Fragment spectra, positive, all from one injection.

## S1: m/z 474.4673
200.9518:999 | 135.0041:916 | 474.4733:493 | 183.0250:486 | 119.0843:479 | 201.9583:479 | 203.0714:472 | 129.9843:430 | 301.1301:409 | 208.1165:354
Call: Tentative composition C30H61NNaO+. This ion alone may not settle the call. Much of the strong signal is not assigned to this ion. Retention time: 718 s.

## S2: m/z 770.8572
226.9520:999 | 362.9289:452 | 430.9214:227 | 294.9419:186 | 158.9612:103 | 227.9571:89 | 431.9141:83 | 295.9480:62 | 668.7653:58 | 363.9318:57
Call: Probably not a sample metabolite as such: salt cluster ion, C11H7O18F6Na10+. This scan alone may not settle the call. Retention time: 723 s.

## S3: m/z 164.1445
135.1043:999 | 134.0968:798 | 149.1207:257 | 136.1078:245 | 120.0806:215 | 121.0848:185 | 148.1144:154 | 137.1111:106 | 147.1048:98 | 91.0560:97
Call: Ion C11H18N+, likely [M+H]+ of C11H17N; structure open. Class: Pyridines and derivatives. This scan alone may not settle the call. Retention time: 723 s.
Peaks:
  120.0806 = C8H10N+ (C3H8 lost)
  134.0968 = C9H12N+ (C2H6 lost)
  135.1043 = C9H13N+•
  149.1207 = C10H15N+•

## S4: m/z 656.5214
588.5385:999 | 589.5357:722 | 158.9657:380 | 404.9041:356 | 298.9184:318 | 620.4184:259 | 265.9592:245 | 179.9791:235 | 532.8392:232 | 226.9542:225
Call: Likely inorganic or metal-containing ion. Retention time: 725 s.

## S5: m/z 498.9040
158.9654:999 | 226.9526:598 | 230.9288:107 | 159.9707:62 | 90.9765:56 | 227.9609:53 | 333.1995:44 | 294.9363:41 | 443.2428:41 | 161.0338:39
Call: Likely inorganic or metal-containing ion. Retention time: 729 s.

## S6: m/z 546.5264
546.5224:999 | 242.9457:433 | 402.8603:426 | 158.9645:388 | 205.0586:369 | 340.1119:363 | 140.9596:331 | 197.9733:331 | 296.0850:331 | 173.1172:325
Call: Likely inorganic or metal-containing ion. Retention time: 732 s.

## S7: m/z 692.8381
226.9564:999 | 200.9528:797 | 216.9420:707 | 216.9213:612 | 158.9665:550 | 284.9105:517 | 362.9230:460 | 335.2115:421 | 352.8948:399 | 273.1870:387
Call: Likely inorganic or metal-containing ion. Retention time: 732 s.

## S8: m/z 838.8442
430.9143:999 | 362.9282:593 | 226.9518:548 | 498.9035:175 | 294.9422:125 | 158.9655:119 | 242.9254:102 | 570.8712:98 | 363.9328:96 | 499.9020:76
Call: Probably not a sample metabolite as such: salt cluster ion, C12H8O20F6Na11+. This scan alone may not settle the call. Retention time: 733 s.

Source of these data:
Sample origin: Homo sapiens
Instrument: maXis
Preparation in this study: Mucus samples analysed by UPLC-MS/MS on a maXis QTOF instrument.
Material: sinus mucus
Title: CF sinusitis samples
MassIVE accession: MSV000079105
